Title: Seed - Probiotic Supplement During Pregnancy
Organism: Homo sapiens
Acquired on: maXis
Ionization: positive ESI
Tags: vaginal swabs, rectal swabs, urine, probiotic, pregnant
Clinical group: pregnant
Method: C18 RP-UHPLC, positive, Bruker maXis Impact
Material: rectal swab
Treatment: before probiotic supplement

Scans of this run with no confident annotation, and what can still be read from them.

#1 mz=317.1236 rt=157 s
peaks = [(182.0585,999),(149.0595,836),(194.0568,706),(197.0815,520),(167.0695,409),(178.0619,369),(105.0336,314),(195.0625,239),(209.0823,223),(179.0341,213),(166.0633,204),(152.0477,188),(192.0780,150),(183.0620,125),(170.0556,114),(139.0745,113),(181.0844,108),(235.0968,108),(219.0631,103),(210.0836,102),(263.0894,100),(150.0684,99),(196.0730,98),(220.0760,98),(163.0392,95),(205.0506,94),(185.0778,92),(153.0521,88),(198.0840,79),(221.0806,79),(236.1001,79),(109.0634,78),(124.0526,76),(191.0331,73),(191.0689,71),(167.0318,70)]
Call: Likely formula C14H20O8 ([M+H]+, ion C14H21O8+). A better scan would help confirm this. (p = 0.77).
Assigned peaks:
105.0336 C7H5O+
109.0634 C7H9O+
139.0745 C8H11O2+
149.0595 C9H9O2+
163.0392 C9H7O3+
167.0695 C9H11O3+
181.0844 C10H13O3+
191.0689 C11H11O3+
197.0815 C10H13O4+
205.0506 C11H9O4+
209.0823 C11H13O4+
219.0631 C12H11O4+ loss of C2H10O4
221.0806 C12H13O4+ loss of C2H8O4
235.0968 C13H15O4+ loss of CH6O4
263.0894 C14H15O5+ loss of 3 H2O

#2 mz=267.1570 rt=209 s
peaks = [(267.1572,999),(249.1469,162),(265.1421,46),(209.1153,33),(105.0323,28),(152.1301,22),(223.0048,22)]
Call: [M+Na]+ of C13H24O4; a weak lead is Brassylic acid, O=C(O)CCCCCCCCCCCC(=O)O or something close to it. (p = 0.51).
Chance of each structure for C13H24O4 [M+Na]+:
Brassylic acid, O=C(O)CCCCCCCCCCCC(=O)O: 0.36
other: 0.64
Assigned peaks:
249.1469 C13H22NaO3+ loss of H2O
267.1572 C13H24NaO4+ precursor

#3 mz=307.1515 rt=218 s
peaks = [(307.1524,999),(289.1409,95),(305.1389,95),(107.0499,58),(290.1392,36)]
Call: Ion formula probably C15H24NaO5+. A better scan would help confirm this. (p = 0.86).
Assigned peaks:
107.0499 C7H7O+
289.1409 C15H22NaO4+ loss of H2O
307.1524 C15H24NaO5+ precursor

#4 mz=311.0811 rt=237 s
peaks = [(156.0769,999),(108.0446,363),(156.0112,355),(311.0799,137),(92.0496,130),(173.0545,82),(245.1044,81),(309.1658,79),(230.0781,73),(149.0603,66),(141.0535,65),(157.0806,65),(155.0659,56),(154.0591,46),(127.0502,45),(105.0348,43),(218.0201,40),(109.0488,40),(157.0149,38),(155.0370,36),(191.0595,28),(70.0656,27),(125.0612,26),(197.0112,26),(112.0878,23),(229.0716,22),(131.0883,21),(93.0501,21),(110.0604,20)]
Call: Likely Sulfadimethoxine, COc1cc(NS(=O)(=O)c2ccc(N)cc2)nc(OC)n1 (C12H14N4O4S, [M+H]+). (p = 0.77).
Chance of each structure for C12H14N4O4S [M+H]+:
Sulfadimethoxine, COc1cc(NS(=O)(=O)c2ccc(N)cc2)nc(OC)n1: 0.77
sulphamoprine, COc1cc(OC)nc(NS(=O)(=O)c2ccc(N)cc2)n1: 0.09
Sulfadoxine, COc1ncnc(NS(=O)(=O)c2ccc(N)cc2)c1OC: 0.05
other: 0.09
Assigned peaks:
92.0496 C6H6N+ from *c1ccc(N)cc1
105.0348 C7H5O+
108.0446 C6H6NO+
127.0502 C5H7N2O2+
149.0603 C9H9O2+
155.0659 C7H11N2S+
156.0112 C6H6NO2S+ from *S(=O)(=O)c1ccc(N)cc1
156.0769 C6H10N3O2+ from *Nc1cc(OC)nc(OC)n1
173.0545 C6H9N2O4+
245.1044 C12H13N4O2+ loss of H2O2S
311.0799 C12H15N4O4S+ precursor

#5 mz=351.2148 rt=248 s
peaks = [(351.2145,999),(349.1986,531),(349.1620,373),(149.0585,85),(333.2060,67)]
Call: Likely formula C18H32O5 ([M+Na]+, ion C18H32NaO5+).

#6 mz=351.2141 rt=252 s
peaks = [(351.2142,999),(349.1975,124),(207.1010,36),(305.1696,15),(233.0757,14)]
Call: Ion formula probably C18H32NaO5+. A better scan would help confirm this.

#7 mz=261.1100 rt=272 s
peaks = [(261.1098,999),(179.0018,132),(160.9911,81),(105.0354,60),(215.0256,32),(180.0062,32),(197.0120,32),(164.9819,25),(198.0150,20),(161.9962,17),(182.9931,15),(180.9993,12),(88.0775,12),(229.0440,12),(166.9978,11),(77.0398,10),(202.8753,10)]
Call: Composition C13H18NaO4+; not identified further. This ion alone may not settle the call.

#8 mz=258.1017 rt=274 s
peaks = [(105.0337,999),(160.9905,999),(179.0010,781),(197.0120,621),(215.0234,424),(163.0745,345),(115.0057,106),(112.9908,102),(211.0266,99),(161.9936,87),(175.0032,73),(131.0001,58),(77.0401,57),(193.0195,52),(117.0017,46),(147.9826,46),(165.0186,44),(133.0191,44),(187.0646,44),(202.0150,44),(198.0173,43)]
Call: Probably not a sample metabolite as such: calcium adduct ion, CaC10H20NO4+. (p = 0.52)

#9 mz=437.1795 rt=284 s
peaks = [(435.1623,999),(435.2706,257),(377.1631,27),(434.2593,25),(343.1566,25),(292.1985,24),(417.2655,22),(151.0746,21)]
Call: Likely formula C20H30O9 ([M+Na]+, ion C20H30NaO9+).

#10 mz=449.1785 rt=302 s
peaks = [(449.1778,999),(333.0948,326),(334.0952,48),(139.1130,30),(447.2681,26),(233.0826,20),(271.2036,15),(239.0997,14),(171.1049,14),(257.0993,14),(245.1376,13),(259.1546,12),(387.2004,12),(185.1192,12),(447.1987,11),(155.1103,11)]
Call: Ion formula probably C21H30NaO9+. A better scan would help confirm this. (p = 0.71).
Assigned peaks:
139.1130 C9H15O+
233.0826 C13H13O4+
333.0948 C15H18NaO7+
449.1778 C21H30NaO9+ precursor

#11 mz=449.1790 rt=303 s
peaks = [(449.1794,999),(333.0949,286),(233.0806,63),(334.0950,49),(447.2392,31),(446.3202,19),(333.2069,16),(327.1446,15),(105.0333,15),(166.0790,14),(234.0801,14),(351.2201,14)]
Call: Ion formula probably C21H30NaO9+. A better scan would help confirm this. (p = 0.69).
Assigned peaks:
105.0333 C7H5O+
333.0949 C15H18NaO7+
449.1794 C21H30NaO9+ precursor

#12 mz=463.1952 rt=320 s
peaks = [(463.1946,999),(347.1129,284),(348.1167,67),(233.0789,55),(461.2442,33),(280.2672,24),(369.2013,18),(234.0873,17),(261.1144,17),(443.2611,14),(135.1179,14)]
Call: Likely formula C22H32O9 ([M+Na]+, ion C22H32NaO9+). (p = 0.87).
Assigned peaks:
135.1179 C10H15+
261.1144 C15H17O4+
347.1129 C16H20NaO7+
463.1946 C22H32NaO9+ precursor

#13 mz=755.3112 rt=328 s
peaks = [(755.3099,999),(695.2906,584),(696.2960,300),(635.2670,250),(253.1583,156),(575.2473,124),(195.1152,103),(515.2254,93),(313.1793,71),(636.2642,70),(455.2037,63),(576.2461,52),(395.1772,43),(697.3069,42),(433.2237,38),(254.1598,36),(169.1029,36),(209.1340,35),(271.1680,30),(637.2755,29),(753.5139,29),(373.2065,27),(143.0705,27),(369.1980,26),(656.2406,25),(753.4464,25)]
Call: Ion formula probably C34H52NaO17+. (p = 0.67).
Assigned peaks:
143.0705 C7H11O3+
169.1029 C13H13+
209.1340 C16H17+
373.2065 C15H33O10+
455.2037 C24H32NaO7+
515.2254 C26H36NaO9+
575.2473 C28H40NaO11+
695.2906 C32H48NaO15+ loss of C2H4O2
755.3099 C34H52NaO17+ precursor

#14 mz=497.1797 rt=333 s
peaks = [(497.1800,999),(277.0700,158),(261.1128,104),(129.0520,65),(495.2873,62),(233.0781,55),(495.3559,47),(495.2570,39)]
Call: Likely formula C25H30O9 ([M+Na]+, ion C25H30NaO9+). A better scan would help confirm this. (p = 0.86).
Assigned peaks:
129.0520 C4H10NaO3+
233.0781 C11H14NaO4+
497.1800 C25H30NaO9+ precursor

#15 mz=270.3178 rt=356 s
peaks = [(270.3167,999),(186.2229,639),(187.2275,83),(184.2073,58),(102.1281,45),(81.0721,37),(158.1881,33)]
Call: Composition C18H40N+; not identified further. Likely class: Organonitrogen compounds. A better scan would help confirm this. (p = 0.94).
Assigned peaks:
102.1281 C6H16N+
184.2073 C12H26N+ loss of C6H14
186.2229 C12H28N+ loss of C6H12
270.3167 C18H40N+ precursor
